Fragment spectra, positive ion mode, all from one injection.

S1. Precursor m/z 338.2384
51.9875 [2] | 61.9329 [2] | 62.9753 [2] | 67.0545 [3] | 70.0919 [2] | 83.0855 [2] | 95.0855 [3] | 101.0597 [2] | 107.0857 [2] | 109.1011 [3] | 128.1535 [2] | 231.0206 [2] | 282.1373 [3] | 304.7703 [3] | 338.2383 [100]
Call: Best ion formula, uncertain: C18H34NaO4+. What was isolated is the M+1 isotope of that ion. Observed at 4.8 min.

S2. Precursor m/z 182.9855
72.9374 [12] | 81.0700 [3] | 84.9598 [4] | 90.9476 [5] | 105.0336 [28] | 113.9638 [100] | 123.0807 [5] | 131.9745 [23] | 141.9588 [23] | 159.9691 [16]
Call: Reads as inorganic or metal-containing ion. Observed at 4.7 min.

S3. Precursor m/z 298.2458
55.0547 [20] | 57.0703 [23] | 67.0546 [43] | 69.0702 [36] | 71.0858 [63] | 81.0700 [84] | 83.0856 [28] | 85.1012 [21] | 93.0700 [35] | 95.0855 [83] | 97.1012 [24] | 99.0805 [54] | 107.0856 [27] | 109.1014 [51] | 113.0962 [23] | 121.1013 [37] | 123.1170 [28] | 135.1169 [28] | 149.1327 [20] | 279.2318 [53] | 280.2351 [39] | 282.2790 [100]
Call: Composition C18H33O3+; not identified further. What was isolated is the M+1 isotope of that ion. Observed at 4.8 min.

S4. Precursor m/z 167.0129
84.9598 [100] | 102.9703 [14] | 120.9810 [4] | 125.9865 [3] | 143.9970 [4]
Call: Reads as inorganic or metal-containing ion. Observed at 4.8 min.

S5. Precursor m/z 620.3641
55.0547 [5] [C4H7+] | 67.0546 [6] [C5H7+] | 81.0700 [4] [C6H9+] | 83.0856 [7] [C6H11+] | 97.1012 [42] [C7H13+] | 107.0855 [13] [C8H11+] | 125.0963 [36] [C8H13O+] | 126.0999 [3] | 135.0806 [6] [C9H11O+] | 143.1071 [4] | 153.0911 [14] [C9H13O2+] | 171.1016 [23] [C9H15O3+] | 189.1125 [33] [C9H17O4+] | 190.1159 [3] | 227.1277 [100] [C12H19O4+] | 228.1311 [15] | 241.1431 [3] | 245.1385 [10] [C12H21O5+] | 397.2214 [32] [C21H33O7+] | 398.2257 [6] | 415.2321 [35] [C21H35O8+] | 416.2349 [6]
Call: Best ion formula, uncertain: C30H54NO12+. Observed at 4.8 min.

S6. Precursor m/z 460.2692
69.0338 [3] | 107.0856 [5] [C8H11+] | 119.0857 [100] [C9H11+] | 120.0890 [10] | 129.0548 [3] | 135.0807 [24] [C9H11O+]
Call: Best ion formula, uncertain: C26H38NO6+. A better scan would help confirm this. Observed at 4.8 min.

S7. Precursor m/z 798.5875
145.1015 [9] [C11H13+] | 149.1329 [3] | 215.1798 [3] | 309.2575 [37] [C23H33+] | 310.2610 [10] | 337.2524 [9] [C24H33O+] | 338.2564 [3] | 355.2632 [32] [C24H35O2+] | 356.2664 [9] | 373.2736 [61] [C24H37O3+] | 374.2768 [17] | 391.2841 [100] [C24H39O4+] | 392.2877 [25]
Call: Likely 12-Ketolithocholic acid, CC(CCC(=O)O)C1CCC2C3CCC4CC(O)CCC4(C)C3CC(=O)C12C or a close isomer (C24H38O4, [2M+NH4]+). This ion alone may not settle the call. Observed at 4.7 min.

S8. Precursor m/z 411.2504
89.0597 [4] | 134.9844 [4] | 152.9948 [12] | 162.9790 [7] | 180.9898 [78] | 199.0007 [3] | 237.0520 [12] | 255.0628 [7] [C13H12NaO4+ loss of C11H24] | 293.1144 [5] | 311.1252 [5] [C17H20NaO4+ loss of C7H16] | 367.1879 [5] [C21H28NaO4+ loss of C3H8] | 411.2504 [100] [precursor]
Call: Ion C24H36NaO4+, likely [M+Na]+ of C24H36O4; structure open. Likely class: Steroids and steroid derivatives. This ion alone may not settle the call. Observed at 4.8 min.

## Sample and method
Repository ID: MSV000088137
